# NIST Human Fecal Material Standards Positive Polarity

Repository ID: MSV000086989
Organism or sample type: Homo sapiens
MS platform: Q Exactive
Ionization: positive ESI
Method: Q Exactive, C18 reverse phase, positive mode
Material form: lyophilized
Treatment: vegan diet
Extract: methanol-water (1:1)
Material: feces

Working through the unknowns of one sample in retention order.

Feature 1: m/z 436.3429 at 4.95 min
[191.1074, 1000] [C12H15O2+]; [99.0807, 715] [C6H11O+]; [151.0758, 659] [C9H11O2+]; [109.1016, 658] [C8H13+]; [273.2216, 629] [C19H29O+]; [81.0702, 600] [C6H9+]; [255.2116, 408]; [383.3311, 402]; [205.1231, 388] [C13H17O2+]; [121.1015, 319] [C9H13+]; [107.0858, 293] [C8H11+]; [367.3000, 279]; [93.0700, 274] [C7H9+]; [95.0857, 270] [C7H11+]; [133.1016, 244] [C10H13+]; [69.0702, 220] [C5H9+]; [135.1172, 220] [C10H15+]; [177.0915, 214] [C11H13O2+]; [147.1172, 211] [C11H15+]; [149.1329, 206] [C11H17+]; [119.0859, 201] [C9H11+]; [85.0650, 192] [C5H9O+]
Call: C26H46NO4+; most likely C26H42O4 as [M+NH4]+. No structure assigned.

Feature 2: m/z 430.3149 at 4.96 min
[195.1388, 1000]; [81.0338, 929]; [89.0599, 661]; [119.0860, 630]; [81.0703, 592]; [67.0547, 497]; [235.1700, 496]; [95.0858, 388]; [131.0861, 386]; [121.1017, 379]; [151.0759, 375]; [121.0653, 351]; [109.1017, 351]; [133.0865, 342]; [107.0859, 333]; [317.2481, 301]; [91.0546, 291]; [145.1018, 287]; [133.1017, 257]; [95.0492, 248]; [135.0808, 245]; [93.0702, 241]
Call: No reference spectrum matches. No formula scored well. By mass alone: 151.0759 C9H11O2+, 145.1018 C11H13+, 135.0808 C9H11O+, 133.1017 C10H13+, 133.0865 C6H13O3+, 131.0861 C10H11+, 121.1017 C9H13+, 121.0653 C8H9O+, 119.0860 C9H11+, 109.1017 C8H13+, 107.0859 C8H11+, 95.0858 C7H11+, 95.0492 C6H7O+, 93.0702 C7H9+, 91.0546 C7H7+, 89.0599 C4H9O2+, 81.0703 C6H9+, 81.0338 C5H5O+, 67.0547 C5H7+.

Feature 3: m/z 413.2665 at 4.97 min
[413.2672, 1000] [C24H38NaO4+ precursor]; [119.0861, 70] [C9H11+]; [359.2864, 46]; [397.3112, 29]; [215.1802, 25] [C16H23+]; [109.1016, 16] [C8H13+]; [121.1016, 15] [C9H13+]; [95.0857, 15] [C7H11+]; [81.0703, 13] [C6H9+]; [213.1646, 13] [C16H21+]; [159.1171, 13] [C12H15+]; [91.8874, 13]; [135.1174, 13] [C10H15+]; [145.1015, 12] [C11H13+]; [105.0702, 11] [C8H9+]; [107.0858, 11] [C8H11+]; [93.0700, 11] [C7H9+]; [161.1330, 9] [C12H17+]; [59.0609, 9]; [189.1646, 9] [C14H21+]; [69.0704, 9] [C5H9+]; [123.1172, 8] [C9H15+]
Call: Best ion formula, uncertain: C24H38NaO4+. A better scan would help confirm this.
Candidates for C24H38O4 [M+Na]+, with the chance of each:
Apocholic acid, CC(CCC(=O)O)C1CCC2=C3CCC4CC(O)CCC4(C)C3CC(O)C21C (0.24)
not listed (0.76)

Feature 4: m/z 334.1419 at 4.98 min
[334.1422, 1000] [C19H21NNaO3+ precursor]; [83.0859, 134] [C6H11+]; [97.1015, 106] [C7H13+]; [69.0704, 103] [C5H9+]; [81.0703, 78] [C6H9+]; [281.2486, 75]; [263.2376, 68]; [95.0858, 68] [C7H11+]; [111.1173, 65] [C8H15+]; [245.2268, 64]; [109.1016, 56] [C8H13+]; [57.0705, 54] [C4H9+]; [299.2590, 52]; [121.1017, 50] [C9H13+]; [133.1019, 44] [C10H13+]; [107.0859, 36] [C8H11+]; [71.0860, 36] [C5H11+]; [55.0549, 34] [C4H7+]; [147.1175, 34] [C11H15+]; [119.0861, 32] [C9H11+]; [161.1331, 32] [C12H17+]; [67.0548, 30] [C5H7+]
Call: Best ion formula, uncertain: C19H21NNaO3+. This ion alone may not settle the call.

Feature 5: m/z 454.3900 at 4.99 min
[383.3317, 1000] [C27H43O+]; [365.3212, 595] [C27H41+]; [384.3352, 331]; [81.0703, 308] [C6H9+]; [109.1016, 235] [C8H13+]; [401.3425, 201] [C27H45O2+]; [95.0858, 195] [C7H11+]; [255.2114, 163]; [121.1017, 149] [C9H13+]; [135.1174, 149] [C10H15+]; [366.3247, 148]; [149.1329, 130] [C11H17+]; [215.1803, 130] [C16H23+]; [163.1487, 127] [C12H19+]; [107.0859, 119] [C8H11+]; [147.1175, 118] [C11H15+]; [175.1488, 114] [C13H19+]; [123.1173, 102] [C9H15+]; [133.1017, 100] [C10H13+]; [203.1797, 93] [C15H23+]; [161.1328, 92] [C12H17+]; [283.2427, 90]
Call: Likely 5beta-cholestane-3alpha,7alpha,12alpha,26-tetrol, CC(CO)CCCC(C)C1CCC2C3C(O)CC4CC(O)CCC4(C)C3CC(O)C12C or a close isomer (C27H48O4, [M+NH4]+).
Candidates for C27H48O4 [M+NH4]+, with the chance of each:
Cholestane-3,7,12,25-tetrol, CC(CCCC(C)(C)O)C1CCC2C3C(O)CC4CC(O)CCC4(C)C3CC(O)C12C (0.11)
5beta-cholestane-3alpha,7alpha,12alpha,26-tetrol, CC(CO)CCCC(C)C1CCC2C3C(O)CC4CC(O)CCC4(C)C3CC(O)C12C (0.08)
5beta-cholestane-3alpha,7alpha,12alpha,24-tetrol, CC(C)C(O)CCC(C)C1CCC2C3C(O)CC4CC(O)CCC4(C)C3CC(O)C12C (0.05)
5beta-Cholestane-3alpha,7alpha,12alpha,23-tetrol, CC(C)CC(O)CC(C)C1CCC2C3C(O)CC4CC(O)CCC4(C)C3CC(O)C12C (0.03)
not listed (0.73)

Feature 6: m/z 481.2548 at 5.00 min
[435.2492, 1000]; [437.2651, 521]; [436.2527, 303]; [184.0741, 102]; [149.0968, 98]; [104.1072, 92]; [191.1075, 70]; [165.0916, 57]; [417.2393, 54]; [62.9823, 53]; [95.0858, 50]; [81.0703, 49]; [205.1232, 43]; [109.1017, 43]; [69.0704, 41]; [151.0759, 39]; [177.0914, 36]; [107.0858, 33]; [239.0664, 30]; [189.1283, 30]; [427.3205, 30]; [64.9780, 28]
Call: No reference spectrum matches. No formula scored well. Losses from the precursor: CO2 to 437.2651, CH2O2 to 435.2492. By mass alone: 165.0916 C10H13O2+, 149.0968 C10H13O+, 104.1072 C5H14NO+.

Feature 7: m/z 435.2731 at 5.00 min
[435.2730, 1000] [C23H40NaO6+ precursor]; [333.2408, 101] [C19H34NaO3+]; [375.2517, 78] [C21H36NaO4+]; [81.0703, 71] [C6H9+]; [95.0857, 63] [C7H11+]; [295.1519, 51] [C14H24NaO5+]; [357.2412, 49] [C21H34NaO3+]; [417.2383, 49]; [62.9823, 48]; [107.0859, 46] [C8H11+]; [161.1329, 46] [C12H17+]; [133.1017, 42] [C10H13+]; [109.1017, 42] [C8H13+]; [334.2444, 41]; [135.1175, 41] [C10H15+]; [149.0966, 40] [C10H13O+]; [121.1017, 39] [C9H13+]; [69.0704, 38] [C5H9+]; [119.0860, 37] [C9H11+]; [147.1174, 35] [C11H15+]; [264.2695, 34]; [274.2254, 33]
Call: C23H40NaO6+; most likely C23H40O6 as [M+Na]+. No structure assigned.

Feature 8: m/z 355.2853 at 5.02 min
[81.0703, 1000] [C6H9+]; [135.1175, 975] [C10H15+]; [107.0859, 805] [C8H11+]; [227.0710, 725]; [67.0547, 719] [C5H7+]; [95.0858, 708] [C7H11+]; [121.1017, 692] [C9H13+]; [93.0701, 660] [C7H9+]; [337.2535, 577]; [149.1330, 520] [C11H17+]; [159.1172, 499] [C12H15+]; [69.0704, 497] [C5H9+]; [109.1016, 493] [C8H13+]; [151.1123, 483] [C10H15O+]; [133.1019, 475] [C10H13+]; [79.0546, 430] [C6H7+]; [137.0604, 407] [C8H9O2+]; [119.0860, 393] [C9H11+]; [97.0651, 368] [C6H9O+]; [147.1174, 355] [C11H15+]; [312.1604, 326]; [111.0808, 303] [C7H11O+]
Call: C21H39O4+; most likely C21H38O4 as [M+H]+. No structure assigned.

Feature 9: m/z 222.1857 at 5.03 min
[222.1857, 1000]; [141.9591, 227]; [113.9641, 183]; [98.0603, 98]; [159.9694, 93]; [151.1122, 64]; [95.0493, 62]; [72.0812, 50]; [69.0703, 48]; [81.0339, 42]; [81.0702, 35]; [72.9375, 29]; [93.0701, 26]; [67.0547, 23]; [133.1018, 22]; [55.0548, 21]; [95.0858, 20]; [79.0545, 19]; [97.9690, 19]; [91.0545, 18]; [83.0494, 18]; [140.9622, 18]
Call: Best ion formula, uncertain: C14H24NO+.

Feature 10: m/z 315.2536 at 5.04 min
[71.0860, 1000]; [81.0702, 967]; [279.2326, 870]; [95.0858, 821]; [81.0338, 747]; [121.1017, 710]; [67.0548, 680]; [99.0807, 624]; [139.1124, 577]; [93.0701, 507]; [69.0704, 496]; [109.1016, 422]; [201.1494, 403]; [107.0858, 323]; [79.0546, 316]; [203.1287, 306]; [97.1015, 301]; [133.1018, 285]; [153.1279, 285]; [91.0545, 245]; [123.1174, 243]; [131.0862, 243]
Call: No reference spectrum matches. No formula scored well. Losses from the precursor: 2 H2O to 279.2326. By mass alone: 153.1279 C10H17O+, 139.1124 C9H15O+, 123.1174 C9H15+, 109.1016 C8H13+, 107.0858 C8H11+, 99.0807 C6H11O+, 97.1015 C7H13+, 95.0858 C7H11+, 93.0701 C7H9+, 91.0545 C7H7+, 81.0702 C6H9+, 81.0338 C5H5O+, 79.0546 C6H7+, 71.0860 C5H11+, 69.0704 C5H9+, 67.0548 C5H7+.

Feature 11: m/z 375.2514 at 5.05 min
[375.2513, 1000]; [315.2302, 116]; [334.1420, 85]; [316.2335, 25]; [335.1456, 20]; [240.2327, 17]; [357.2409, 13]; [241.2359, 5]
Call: C21H36NaO4+; most likely C21H36O4 as [M+Na]+. No structure assigned.

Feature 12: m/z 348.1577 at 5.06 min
[348.1579, 1000] [C20H23NNaO3+ precursor]; [331.2641, 385]; [187.0977, 227] [C10H14NNaO+•]; [107.0494, 175] [C7H7O+]; [303.2690, 137]; [168.1024, 134] [C9H14NO2+]; [95.0857, 76] [C7H11+]; [193.0505, 69] [C11H8NNaO+•]; [133.0654, 65] [C9H9O+]; [81.0702, 64] [C6H9+]; [91.8880, 54]; [121.1018, 48] [C9H13+]; [90.9770, 46]; [133.1020, 42] [C10H13+]; [149.1328, 40] [C11H17+]; [107.0856, 38] [C8H11+]; [69.9696, 35]; [275.7420, 34]; [123.0810, 33] [C8H11O+]; [241.2661, 32]; [163.0754, 31] [C10H11O2+]; [147.1915, 30]
Call: Composition C20H23NNaO3+; not identified further. Class: Benzodioxoles. This ion alone may not settle the call.

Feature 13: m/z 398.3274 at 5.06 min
[317.2485, 1000] [C21H33O2+]; [71.0860, 361] [C5H11+]; [99.0807, 327] [C6H11O+]; [318.2520, 261]; [203.1436, 152] [C14H19O+]; [109.1015, 141] [C8H13+]; [81.0702, 135] [C6H9+]; [95.0858, 129] [C7H11+]; [93.0701, 123] [C7H9+]; [127.1121, 103] [C8H15O+]; [119.0860, 102] [C9H11+]; [81.0338, 98] [C5H5O+]; [135.1175, 97] [C10H15+]; [121.1017, 96] [C9H13+]; [107.0860, 85] [C8H11+]; [153.1278, 84] [C10H17O+]; [67.0548, 81] [C5H7+]; [149.1326, 76] [C11H17+]; [131.0867, 70] [C10H11+]; [111.0445, 69] [C6H7O2+]; [123.1173, 64] [C9H15+]; [159.1175, 61] [C12H15+]
Call: C23H44NO4+; most likely C23H40O4 as [M+NH4]+. No structure assigned.

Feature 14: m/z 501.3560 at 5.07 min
[501.3561, 1000] [C29H50NaO5+ precursor]; [81.0702, 77] [C6H9+]; [485.3618, 72]; [337.2729, 72] [C19H38NaO3+]; [95.0860, 55] [C7H11+]; [323.2563, 49] [C18H36NaO3+]; [147.1172, 47] [C11H15+]; [119.0858, 46] [C9H11+]; [181.9866, 42]; [109.1016, 41] [C8H13+]; [223.9198, 36]; [123.0809, 35] [C8H11O+]; [278.7319, 34]; [282.7512, 33]; [59.9262, 26]
Call: Best ion formula, uncertain: C29H50NaO5+.

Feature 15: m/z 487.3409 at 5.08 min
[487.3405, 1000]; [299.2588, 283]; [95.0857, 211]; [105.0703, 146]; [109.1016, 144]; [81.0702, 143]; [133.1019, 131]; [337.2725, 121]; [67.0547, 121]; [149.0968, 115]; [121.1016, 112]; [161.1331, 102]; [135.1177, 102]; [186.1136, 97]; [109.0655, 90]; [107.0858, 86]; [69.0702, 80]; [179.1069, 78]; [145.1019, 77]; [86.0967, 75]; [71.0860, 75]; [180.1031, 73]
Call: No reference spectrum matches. No formula scored well. By mass alone: 161.1331 C12H17+, 149.0968 C10H13O+, 145.1019 C11H13+, 135.1177 C10H15+, 133.1019 C10H13+, 121.1016 C9H13+, 109.1016 C8H13+, 109.0655 C7H9O+, 107.0858 C8H11+, 105.0703 C8H9+, 95.0857 C7H11+, 86.0967 C5H12N+, 81.0702 C6H9+, 71.0860 C5H11+, 69.0702 C5H9+, 67.0547 C5H7+.

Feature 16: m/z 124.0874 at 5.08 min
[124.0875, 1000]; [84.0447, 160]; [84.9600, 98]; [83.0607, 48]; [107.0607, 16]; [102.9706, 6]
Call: Best ion formula, uncertain: C6H10N3+.

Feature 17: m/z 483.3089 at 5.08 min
[483.3091, 1000] [C28H44NaO5+ precursor]; [333.2408, 417] [C19H34NaO3+]; [151.0759, 124] [C9H11O2+]; [95.0858, 117] [C7H11+]; [437.2649, 106]; [81.0703, 103] [C6H9+]; [91.8886, 86]; [147.1170, 69] [C11H15+]; [69.0704, 68] [C5H9+]; [121.1018, 64] [C9H13+]; [334.2439, 60]; [198.9754, 59]; [161.1331, 56] [C12H17+]; [64.9779, 55]; [309.2577, 55]; [107.0860, 55] [C8H11+]; [133.1021, 53] [C10H13+]; [213.1651, 53] [C16H21+]; [105.0703, 52] [C8H9+]; [175.1489, 50] [C13H19+]; [145.1018, 50] [C11H13+]; [311.2573, 50] [C17H36NaO3+]
Call: Best ion formula, uncertain: C28H44NaO5+. This ion alone may not settle the call.

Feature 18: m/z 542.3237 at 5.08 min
[104.1073, 1000] [C5H14NO+]; [86.0966, 177] [C5H12N+]; [483.2487, 157] [C23H41NaO7P+]; [146.9823, 151] [C2H5NaO4P+]; [95.0857, 57] [C7H11+]; [81.0701, 56] [C6H9+]; [165.0916, 53] [C10H13O2+]; [484.2532, 46]; [105.1107, 41]; [93.0702, 38]; [121.1018, 37]; [337.2741, 32]; [69.0704, 31]; [107.0859, 27]; [67.0548, 26]; [109.1015, 25]; [135.1174, 23]; [133.1015, 22]; [105.0702, 21]; [475.3398, 21]; [542.3228, 21] [C26H50NNaO7P+ precursor]; [339.1915, 20]
Call: C26H50NNaO7P+; most likely C26H50NO7P as [M+Na]+. No structure assigned. Class: Glycerophospholipids.

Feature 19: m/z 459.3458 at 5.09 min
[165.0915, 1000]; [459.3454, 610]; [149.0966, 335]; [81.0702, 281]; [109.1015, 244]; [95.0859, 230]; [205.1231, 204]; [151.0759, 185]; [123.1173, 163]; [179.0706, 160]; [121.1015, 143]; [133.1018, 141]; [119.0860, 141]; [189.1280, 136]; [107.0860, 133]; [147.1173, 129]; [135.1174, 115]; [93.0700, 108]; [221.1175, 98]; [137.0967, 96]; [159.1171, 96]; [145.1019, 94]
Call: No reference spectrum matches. Tentative formulas, best first: C27H48NaO4+, score 0.13. By mass alone: 165.0915 C10H13O2+, 159.1171 C12H15+, 151.0759 C9H11O2+, 149.0966 C10H13O+, 147.1173 C11H15+, 145.1019 C11H13+, 137.0967 C9H13O+, 135.1174 C10H15+, 133.1018 C10H13+, 123.1173 C9H15+, 121.1015 C9H13+, 119.0860 C9H11+, 109.1015 C8H13+, 107.0860 C8H11+, 95.0859 C7H11+, 93.0700 C7H9+, 81.0702 C6H9+.

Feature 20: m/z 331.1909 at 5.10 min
[285.1855, 1000] [C19H25O2+]; [267.1749, 425] [C19H23O+]; [331.1905, 378] [C20H27O4+ precursor]; [215.1071, 257] [C14H15O2+]; [286.1889, 232]; [279.2326, 206]; [243.1386, 170] [C16H19O2+]; [95.0858, 165] [C7H11+]; [225.1278, 164] [C16H17O+]; [191.1074, 160] [C12H15O2+]; [81.0702, 151] [C6H9+]; [268.1781, 111]; [295.2273, 105]; [121.1015, 100] [C9H13+]; [197.0967, 96] [C14H13O+]; [109.1016, 96] [C8H13+]; [69.0704, 87] [C5H9+]; [303.1960, 82] [C19H27O3+]; [205.1230, 82] [C13H17O2+]; [67.0547, 77] [C5H7+]; [223.0643, 76]; [139.1124, 72] [C9H15O+]
Call: Tentatively Carnosol, CC(C)c1cc2c(c(O)c1O)C13CCCC(C)(C)C1CC2OC3=O or a related isomer (C20H26O4, [M+H]+).
Candidates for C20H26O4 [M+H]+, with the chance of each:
Carnosol, CC(C)c1cc2c(c(O)c1O)C13CCCC(C)(C)C1CC2OC3=O (0.35)
CC(C)c1cc(O)c2c(c1O)C1CC3C(C)(C)CCCC23C(=O)O1 (0.15)
CC(C)c1cc2c(c(O)c1O)C1(C(=O)O)CCCC3(C)CC31CC2 (0.06)
CC(C)c1cc2c(c(O)c1O)C1C3CCC(C)(C)C1CC2OC3=O (0.05)
CC(C)C1=CC(=O)C2=C(CCC3C(C)(C)CCCC23C(=O)O)C1=O (0.03)
not listed (0.36)

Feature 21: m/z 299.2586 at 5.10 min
[282.2798, 1000]; [81.0702, 587] [C6H9+]; [95.0859, 544] [C7H11+]; [57.0705, 439] [C4H9+]; [69.0704, 389] [C5H9+]; [71.0860, 386] [C5H11+]; [83.0859, 378] [C6H11+]; [109.1016, 340] [C8H13+]; [97.1015, 294] [C7H13+]; [67.0547, 253] [C5H7+]; [107.0858, 247] [C8H11+]; [93.0702, 215] [C7H9+]; [133.1016, 206] [C10H13+]; [121.1017, 194] [C9H13+]; [123.1173, 193] [C9H15+]; [104.0710, 181]; [245.2272, 181] [C18H29+]; [155.1434, 165] [C10H19O+]; [141.1282, 151] [C9H17O+]; [186.9130, 147]; [299.2584, 146] [C18H35O3+ precursor]; [263.2379, 141] [C18H31O+]
Call: Composition C18H35O3+; not identified further. Class: Fatty Acyls.

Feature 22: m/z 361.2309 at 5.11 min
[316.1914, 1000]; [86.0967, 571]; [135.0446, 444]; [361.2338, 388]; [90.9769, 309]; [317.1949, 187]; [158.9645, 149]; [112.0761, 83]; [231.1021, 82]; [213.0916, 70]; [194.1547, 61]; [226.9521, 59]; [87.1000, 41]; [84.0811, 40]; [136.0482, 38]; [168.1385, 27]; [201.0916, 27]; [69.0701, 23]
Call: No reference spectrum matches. No formula scored well. By mass alone: 112.0761 C6H10NO+, 86.0967 C5H12N+.
